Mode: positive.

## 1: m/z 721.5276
strong (>30%): 184.074 [C5H15NO4P+] 721.520
medium (5-30%): 185.076 540.471 664.465 [C38H67NO6P+ (loss of C3H7N)]
weak (<5%): 541.482
Best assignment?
Tentative composition C41H74N2O6P+. A better scan would help confirm this. It comes off at 517 s.

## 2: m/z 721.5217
strong (>30%): 184.074 [C5H15NO4P+]
medium (5-30%): 185.080 540.476 [C36H62NO2+] 721.523 [precursor]
weak (<5%): 146.985 397.300 541.475 664.467
Identity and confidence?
A weak lead: SM 36:5;O3, C41H75N2O7P, [M+H-H2O]+. A better scan would help confirm this. It comes off at 520 s.

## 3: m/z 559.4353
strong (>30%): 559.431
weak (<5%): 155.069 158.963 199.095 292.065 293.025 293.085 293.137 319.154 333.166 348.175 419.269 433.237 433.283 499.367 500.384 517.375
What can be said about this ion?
Tentative composition C33H60NaO5+. A better scan would help confirm this. It comes off at 521 s.

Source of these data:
Source given for the study: animalia
Mass spectrometer: maXis
Preparation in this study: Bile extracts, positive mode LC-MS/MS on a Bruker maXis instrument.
Material: bile
Method: positive mode LC-MS/MS, maXis
Data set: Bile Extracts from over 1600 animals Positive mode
Tags: Bile Acids, Animals, Bile Salts
